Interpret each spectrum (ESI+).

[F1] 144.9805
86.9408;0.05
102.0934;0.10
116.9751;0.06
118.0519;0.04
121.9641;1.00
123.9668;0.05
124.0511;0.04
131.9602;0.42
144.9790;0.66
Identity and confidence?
Tentative composition C2H7ClO3P+. A better scan would help confirm this. Much of the strong signal is not assigned to this ion. Elutes at 746 s.

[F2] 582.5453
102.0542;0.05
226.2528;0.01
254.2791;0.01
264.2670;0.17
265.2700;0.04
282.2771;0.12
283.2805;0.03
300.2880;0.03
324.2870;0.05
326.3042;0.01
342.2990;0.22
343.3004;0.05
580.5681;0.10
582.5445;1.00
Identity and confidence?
Tentatively the lipid Cer 36:1;O3 (C36H71NO4, [M+H]+). Estimated probability 0.62. Elutes at 732 s.
Assigned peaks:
m/z 102.0542 C4H8NO2+
m/z 226.2528 C15H32N+
m/z 264.2670 C18H34N+
m/z 282.2771 C18H36NO+
m/z 300.2880 C18H38NO2+
m/z 324.2870 C20H38NO2+
m/z 326.3042 C20H40NO2+
m/z 342.2990 C20H40NO3+
m/z 582.5445 precursor

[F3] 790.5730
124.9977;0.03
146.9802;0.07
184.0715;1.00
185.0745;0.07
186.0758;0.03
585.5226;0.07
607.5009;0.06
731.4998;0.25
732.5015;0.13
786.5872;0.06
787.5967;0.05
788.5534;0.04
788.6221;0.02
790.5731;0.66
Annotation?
Tentative composition C44H82NNaO7P+. Class: Glycerophospholipids. Estimated probability 0.74. Elutes at 737 s.
Assigned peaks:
m/z 146.9802 C2H5NaO4P+
m/z 731.4998 C41H73NaO7P+ (C3H9N lost)
m/z 790.5731 precursor

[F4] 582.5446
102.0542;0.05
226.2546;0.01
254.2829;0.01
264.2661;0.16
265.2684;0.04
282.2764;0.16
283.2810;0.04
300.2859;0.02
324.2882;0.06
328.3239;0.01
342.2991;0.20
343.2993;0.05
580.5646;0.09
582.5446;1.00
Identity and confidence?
Tentatively the lipid Cer 36:1;O3 (C36H71NO4, [M+H]+). Estimated probability 0.62. Elutes at 733 s.
Assigned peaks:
m/z 102.0542 C4H8NO2+
m/z 254.2829 C17H36N+
m/z 264.2661 C18H34N+
m/z 282.2764 C18H36NO+
m/z 300.2859 C18H38NO2+
m/z 324.2882 C20H38NO2+
m/z 342.2991 C20H40NO3+
m/z 582.5446 precursor

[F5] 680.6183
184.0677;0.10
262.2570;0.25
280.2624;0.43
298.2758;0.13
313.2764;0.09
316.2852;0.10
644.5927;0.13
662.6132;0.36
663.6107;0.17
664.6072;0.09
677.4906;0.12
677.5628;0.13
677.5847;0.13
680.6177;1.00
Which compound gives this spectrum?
Composition C42H82NO5+; not identified further. A better scan would help confirm this. Elutes at 752 s.

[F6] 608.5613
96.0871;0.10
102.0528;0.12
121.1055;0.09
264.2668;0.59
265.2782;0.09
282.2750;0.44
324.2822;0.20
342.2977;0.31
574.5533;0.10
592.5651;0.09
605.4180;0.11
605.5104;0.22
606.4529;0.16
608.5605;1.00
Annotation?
Low-mass fragments fit 102.0528 C4H8NO2+. Ranked ion formulas (unconfirmed): C38H74NO4+ 0.37. Elutes at 737 s.

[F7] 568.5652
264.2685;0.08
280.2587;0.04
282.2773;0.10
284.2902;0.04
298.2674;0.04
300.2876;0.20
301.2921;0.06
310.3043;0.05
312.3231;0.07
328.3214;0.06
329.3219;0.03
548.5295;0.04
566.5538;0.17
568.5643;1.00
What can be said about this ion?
Tentatively the lipid Cer 36:0;O2 (C36H73NO3, [M+H]+). Estimated probability 0.69. Elutes at 740 s.
Assigned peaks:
m/z 264.2685 C18H34N+
m/z 280.2587 C18H34NO+
m/z 282.2773 C18H36NO+
m/z 284.2902 C18H38NO+
m/z 300.2876 C18H38NO2+
m/z 312.3231 C20H42NO+
m/z 328.3214 C20H42NO2+
m/z 568.5643 precursor

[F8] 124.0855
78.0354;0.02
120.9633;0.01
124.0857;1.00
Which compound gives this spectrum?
Composition C6H10N3+; not identified further. A better scan would help confirm this. Elutes at 734 s.

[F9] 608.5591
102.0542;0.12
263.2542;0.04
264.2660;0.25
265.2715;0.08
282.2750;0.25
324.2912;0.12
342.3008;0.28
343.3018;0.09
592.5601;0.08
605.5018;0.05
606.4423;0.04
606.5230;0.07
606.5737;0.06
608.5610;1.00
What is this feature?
Tentative composition C38H74NO4+. This ion alone may not settle the call. Estimated probability 0.65. Elutes at 744 s.
Assigned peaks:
m/z 102.0542 C4H8NO2+
m/z 264.2660 C18H34N+
m/z 282.2750 C18H36NO+
m/z 342.3008 C20H40NO3+
m/z 608.5610 precursor

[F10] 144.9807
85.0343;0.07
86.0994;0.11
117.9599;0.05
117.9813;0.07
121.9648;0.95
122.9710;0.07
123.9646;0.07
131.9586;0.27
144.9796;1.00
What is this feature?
Likely inorganic or metal-containing ion. Estimated probability 0.80. Elutes at 747 s.

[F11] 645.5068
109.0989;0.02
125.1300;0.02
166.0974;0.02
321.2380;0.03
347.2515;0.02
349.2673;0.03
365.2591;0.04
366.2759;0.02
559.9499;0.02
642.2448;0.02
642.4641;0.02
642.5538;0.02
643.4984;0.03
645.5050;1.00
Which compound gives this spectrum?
Tentative composition C40H69O6+. A better scan would help confirm this. Elutes at 736 s.

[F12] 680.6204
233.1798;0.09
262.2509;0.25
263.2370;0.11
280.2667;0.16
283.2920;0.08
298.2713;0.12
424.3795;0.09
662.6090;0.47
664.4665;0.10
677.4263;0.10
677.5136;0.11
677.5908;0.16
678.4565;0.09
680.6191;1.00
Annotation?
Composition C42H82NO5+; not identified further. A better scan would help confirm this. Elutes at 750 s.

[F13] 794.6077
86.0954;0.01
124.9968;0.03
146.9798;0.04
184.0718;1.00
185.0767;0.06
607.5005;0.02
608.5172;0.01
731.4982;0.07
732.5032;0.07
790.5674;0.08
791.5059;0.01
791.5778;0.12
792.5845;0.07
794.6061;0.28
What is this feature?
Tentative composition C46H85NO7P+. Class: Glycerophospholipids. Estimated probability 0.63. Elutes at 738 s.
Assigned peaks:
m/z 184.0718 C5H15NO4P+
m/z 794.6061 precursor

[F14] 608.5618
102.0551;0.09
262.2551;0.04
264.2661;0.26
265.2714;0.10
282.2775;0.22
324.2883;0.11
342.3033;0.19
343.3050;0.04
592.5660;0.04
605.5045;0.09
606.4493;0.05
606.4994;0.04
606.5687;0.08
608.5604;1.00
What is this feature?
Tentatively the lipid Cer 38:2;O3 (C38H73NO4, [M+H]+). Estimated probability 0.51. Elutes at 739 s.
Assigned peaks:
m/z 102.0551 C4H8NO2+
m/z 264.2661 C18H34N+
m/z 282.2775 C18H36NO+
m/z 324.2883 C20H38NO2+
m/z 608.5604 precursor

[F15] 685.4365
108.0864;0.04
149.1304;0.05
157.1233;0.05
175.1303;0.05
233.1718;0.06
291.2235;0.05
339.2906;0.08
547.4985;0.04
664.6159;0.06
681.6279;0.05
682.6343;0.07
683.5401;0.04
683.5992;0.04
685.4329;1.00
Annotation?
Tentative composition C42H63NaO4P+. This ion alone may not settle the call. Elutes at 727 s.

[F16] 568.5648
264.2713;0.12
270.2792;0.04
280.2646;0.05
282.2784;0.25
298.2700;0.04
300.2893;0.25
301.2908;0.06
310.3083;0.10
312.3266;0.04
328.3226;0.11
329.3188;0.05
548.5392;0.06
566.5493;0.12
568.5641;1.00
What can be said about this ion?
Tentatively the lipid Cer 36:0;O2 (C36H73NO3, [M+H]+). Estimated probability 0.68. Elutes at 741 s.
Assigned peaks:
m/z 270.2792 C17H36NO+
m/z 282.2784 C18H36NO+
m/z 298.2700 C18H36NO2+
m/z 300.2893 C18H38NO2+
m/z 310.3083 C20H40NO+
m/z 312.3266 C20H42NO+
m/z 568.5641 precursor

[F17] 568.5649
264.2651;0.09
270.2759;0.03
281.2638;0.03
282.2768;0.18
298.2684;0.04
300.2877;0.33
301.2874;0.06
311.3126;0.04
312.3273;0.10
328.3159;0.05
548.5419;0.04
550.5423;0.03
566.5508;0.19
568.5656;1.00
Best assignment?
Tentatively the lipid Cer 36:0;O2 (C36H73NO3, [M+H]+). Estimated probability 0.69. Elutes at 742 s.
Assigned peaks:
m/z 264.2651 C18H34N+
m/z 270.2759 C17H36NO+
m/z 282.2768 C18H36NO+
m/z 298.2684 C18H36NO2+
m/z 300.2877 C18H38NO2+
m/z 301.2874 C22H37+
m/z 328.3159 C20H42NO2+
m/z 568.5656 precursor

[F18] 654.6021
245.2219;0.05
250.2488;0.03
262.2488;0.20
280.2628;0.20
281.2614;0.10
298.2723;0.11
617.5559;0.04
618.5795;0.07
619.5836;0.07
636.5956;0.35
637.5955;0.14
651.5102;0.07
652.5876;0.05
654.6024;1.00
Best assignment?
Composition C40H80NO5+; not identified further. Class: Sphingolipids. Estimated probability 1.00. Elutes at 742 s.
Assigned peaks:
m/z 245.2219 C18H29+
m/z 250.2488 C17H32N+
m/z 262.2488 C18H32N+
m/z 280.2628 C18H34NO+
m/z 298.2723 C18H36NO2+
m/z 618.5795 C40H76NO3+ (2 H2O lost)
m/z 654.6024 precursor

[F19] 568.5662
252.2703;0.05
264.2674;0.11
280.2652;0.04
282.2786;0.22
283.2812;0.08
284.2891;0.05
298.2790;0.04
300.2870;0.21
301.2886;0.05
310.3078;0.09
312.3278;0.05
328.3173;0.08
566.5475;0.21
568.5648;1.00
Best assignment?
Probably Cer 36:0;O2, C36H73NO3, as [M+H]+. Estimated probability 0.70. Elutes at 738 s.
Assigned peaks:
m/z 264.2674 C18H34N+
m/z 282.2786 C18H36NO+
m/z 300.2870 C18H38NO2+
m/z 310.3078 C20H40NO+
m/z 328.3173 C20H42NO2+
m/z 568.5648 precursor

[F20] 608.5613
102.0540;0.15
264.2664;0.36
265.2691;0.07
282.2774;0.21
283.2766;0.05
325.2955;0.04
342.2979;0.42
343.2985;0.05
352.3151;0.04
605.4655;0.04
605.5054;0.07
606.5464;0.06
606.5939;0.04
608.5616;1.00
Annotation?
Low-mass fragments fit 102.0540 C4H8NO2+. Ranked ion formulas (unconfirmed): C38H74NO4+ 0.50. Elutes at 747 s.

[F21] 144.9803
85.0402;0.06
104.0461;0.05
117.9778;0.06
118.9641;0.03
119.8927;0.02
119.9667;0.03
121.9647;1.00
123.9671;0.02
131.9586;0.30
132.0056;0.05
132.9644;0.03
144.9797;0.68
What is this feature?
Likely inorganic or metal-containing ion. Estimated probability 0.80. Elutes at 744 s.

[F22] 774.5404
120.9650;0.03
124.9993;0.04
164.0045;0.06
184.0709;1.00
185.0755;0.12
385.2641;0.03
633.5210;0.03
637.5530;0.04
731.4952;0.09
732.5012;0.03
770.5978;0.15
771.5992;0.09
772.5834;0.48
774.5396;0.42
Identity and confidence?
Tentative composition C45H77NO7P+. Class: Glycerophospholipids. A better scan would help confirm this. Estimated probability 0.79. Elutes at 748 s.
Assigned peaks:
m/z 124.9993 C2H6O4P+
m/z 184.0709 C5H15NO4P+
m/z 731.4952 C43H72O7P+ (C2H5N lost)
m/z 774.5396 precursor

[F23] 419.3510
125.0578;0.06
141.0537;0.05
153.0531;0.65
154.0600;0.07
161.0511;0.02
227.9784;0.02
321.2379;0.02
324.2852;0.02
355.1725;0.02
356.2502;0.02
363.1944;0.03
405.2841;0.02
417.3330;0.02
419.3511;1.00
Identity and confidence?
Tentative composition C27H47O3+. A better scan would help confirm this. Estimated probability 0.84. Elutes at 750 s.
Assigned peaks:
m/z 125.0578 C7H9O2+
m/z 141.0537 C7H9O3+
m/z 153.0531 C8H9O3+
m/z 419.3511 precursor

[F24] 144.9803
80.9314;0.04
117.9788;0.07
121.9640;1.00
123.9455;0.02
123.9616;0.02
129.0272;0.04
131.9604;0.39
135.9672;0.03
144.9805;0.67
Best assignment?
Likely inorganic or metal-containing ion. Estimated probability 0.80. Elutes at 748 s.

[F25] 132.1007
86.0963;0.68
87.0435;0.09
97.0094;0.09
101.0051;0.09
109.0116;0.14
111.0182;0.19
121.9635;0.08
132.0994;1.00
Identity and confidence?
Likely formula C6H13NO2 ([M+H]+, ion C6H14NO2+). Class: Carboxylic acids and derivatives. A better scan would help confirm this. Estimated probability 0.92. Elutes at 751 s.
Assigned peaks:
m/z 86.0963 C5H12N+ (CH2O2 lost)
m/z 87.0435 C4H7O2+ (C2H7N lost)
m/z 132.0994 precursor
Structure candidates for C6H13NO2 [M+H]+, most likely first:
Leucine, CC(C)CC(N)C(=O)O, p=0.31
Isoleucine, CCC(C)C(N)C(=O)O, p=0.12
none of these, p=0.57

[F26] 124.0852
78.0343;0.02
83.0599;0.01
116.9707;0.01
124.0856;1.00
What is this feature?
Tentative composition C6H10N3+. Estimated probability 0.54. Elutes at 735 s.
Assigned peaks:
m/z 78.0343 C5H4N+ (CH6N2 lost)
m/z 83.0599 C4H7N2+ (C2H3N lost)
m/z 124.0856 precursor

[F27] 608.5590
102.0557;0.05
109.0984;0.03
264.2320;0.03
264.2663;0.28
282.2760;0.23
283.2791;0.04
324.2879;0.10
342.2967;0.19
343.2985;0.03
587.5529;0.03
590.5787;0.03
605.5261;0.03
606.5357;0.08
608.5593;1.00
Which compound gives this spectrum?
Tentative composition C38H74NO4+. Estimated probability 0.55. Elutes at 740 s.
Assigned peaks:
m/z 102.0557 C4H8NO2+
m/z 264.2320 C17H30NO+
m/z 264.2663 C18H34N+
m/z 282.2760 C18H36NO+
m/z 324.2879 C20H38NO2+
m/z 342.2967 C20H40NO3+
m/z 608.5593 precursor
Structure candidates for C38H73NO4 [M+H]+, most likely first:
CCCCCCCCCCCCCC=CC(O)C(COC(C)=O)NC(=O)CCCCCCCCCCCCCCCCC, p=0.10
CCCCCCCCCCCCCC=CC(OC(C)=O)C(CO)NC(=O)CCCCCCCCCCCCCCCCC, p=0.06
none of these, p=0.84

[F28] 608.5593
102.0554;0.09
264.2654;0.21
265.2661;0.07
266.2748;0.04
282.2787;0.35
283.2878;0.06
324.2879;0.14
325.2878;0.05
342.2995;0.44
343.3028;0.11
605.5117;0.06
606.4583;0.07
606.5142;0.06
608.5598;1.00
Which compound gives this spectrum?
Tentative composition C38H74NO4+. Estimated probability 0.58. Elutes at 746 s.
Assigned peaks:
m/z 102.0554 C4H8NO2+
m/z 264.2654 C18H34N+
m/z 282.2787 C18H36NO+
m/z 324.2879 C20H38NO2+
m/z 325.2878 C24H37+
m/z 342.2995 C20H40NO3+
m/z 608.5598 precursor

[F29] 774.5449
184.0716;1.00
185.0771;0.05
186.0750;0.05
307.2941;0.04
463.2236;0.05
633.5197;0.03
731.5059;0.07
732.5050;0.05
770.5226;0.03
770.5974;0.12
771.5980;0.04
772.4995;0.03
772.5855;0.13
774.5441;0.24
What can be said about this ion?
Tentative composition C45H77NO7P+. Elutes at 745 s.
Assigned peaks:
m/z 184.0716 C5H15NO4P+
m/z 307.2941 C21H39O+
m/z 463.2236 C25H36O6P+
m/z 774.5441 precursor

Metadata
Sample origin: Mus musculus
Acquired on: maXis
Study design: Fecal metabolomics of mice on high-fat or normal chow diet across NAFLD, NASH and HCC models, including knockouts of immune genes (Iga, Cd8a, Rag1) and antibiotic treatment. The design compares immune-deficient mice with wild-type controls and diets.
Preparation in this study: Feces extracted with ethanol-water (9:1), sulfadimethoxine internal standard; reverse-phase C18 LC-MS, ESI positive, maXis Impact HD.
Sample metadata: treatment: normal chow diet; method: reverse phase C18, ESI positive, maXis Impact HD; strain: C57Bl/6; health: NASH,lean, adenomas; extract: ethanol-water (9:1); genotype: wild type; antibiotics: none; material: feces; time: 11 months
Title: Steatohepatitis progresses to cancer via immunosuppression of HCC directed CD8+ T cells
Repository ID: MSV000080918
